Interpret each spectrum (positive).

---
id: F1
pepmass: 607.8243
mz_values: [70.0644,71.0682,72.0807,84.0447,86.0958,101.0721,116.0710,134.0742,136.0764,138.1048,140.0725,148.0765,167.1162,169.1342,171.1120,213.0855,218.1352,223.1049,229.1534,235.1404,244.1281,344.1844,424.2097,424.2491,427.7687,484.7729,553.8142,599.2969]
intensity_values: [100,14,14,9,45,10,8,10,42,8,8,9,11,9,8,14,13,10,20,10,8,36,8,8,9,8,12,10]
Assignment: Fragments with one fitting formula: 169.1342 C9H17N2O+, 136.0764 C8H10NO+, 116.0710 C5H10NO2+, 86.0958 C5H12N+, 84.0447 C4H6NO+, 72.0807 C4H10N+, 70.0644 C4H8N+. Often a marker: 136.0764 (tyrosine immonium), 86.0958 (leucine or isoleucine immonium), 70.0644 (proline immonium); isomers are possible. It comes off at 10.8 min.

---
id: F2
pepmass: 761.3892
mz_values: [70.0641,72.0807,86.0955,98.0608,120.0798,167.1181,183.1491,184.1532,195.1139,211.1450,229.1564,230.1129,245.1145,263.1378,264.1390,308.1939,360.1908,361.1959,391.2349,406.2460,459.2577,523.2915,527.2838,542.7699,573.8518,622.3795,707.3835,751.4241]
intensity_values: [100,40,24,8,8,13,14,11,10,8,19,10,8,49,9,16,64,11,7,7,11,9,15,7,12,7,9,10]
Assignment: Fragments with one fitting formula: 98.0608 C5H8NO+, 72.0807 C4H10N+. It comes off at 10.8 min.

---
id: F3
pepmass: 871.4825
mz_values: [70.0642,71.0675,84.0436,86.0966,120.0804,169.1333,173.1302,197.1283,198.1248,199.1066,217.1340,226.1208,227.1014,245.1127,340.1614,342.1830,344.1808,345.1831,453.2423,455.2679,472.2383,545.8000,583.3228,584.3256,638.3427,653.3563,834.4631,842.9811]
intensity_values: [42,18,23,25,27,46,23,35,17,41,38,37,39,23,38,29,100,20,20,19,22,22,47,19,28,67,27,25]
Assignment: Fragments with one fitting formula: 120.0804 C8H10N+, 86.0966 C5H12N+, 84.0436 C4H6NO+. Often a marker: 120.0804 (phenylalanine immonium), 86.0966 (leucine or isoleucine immonium), 84.0436 (glutamate or glutamine fragment); isomers are possible. It comes off at 11.1 min.

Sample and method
Sample origin: Pseudomonas aeruginosa
MS platform: timsTOF Pro
Study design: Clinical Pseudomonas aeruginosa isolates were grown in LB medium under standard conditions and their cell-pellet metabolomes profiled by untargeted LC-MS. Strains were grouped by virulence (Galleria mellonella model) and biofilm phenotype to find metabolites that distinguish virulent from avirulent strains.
Material: bacterial cell pellet
Method: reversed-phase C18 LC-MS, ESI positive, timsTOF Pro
Time: grown to OD600 about 2
Strain: isolate MHH17767
Medium: LB medium
Extract: methanol
Study: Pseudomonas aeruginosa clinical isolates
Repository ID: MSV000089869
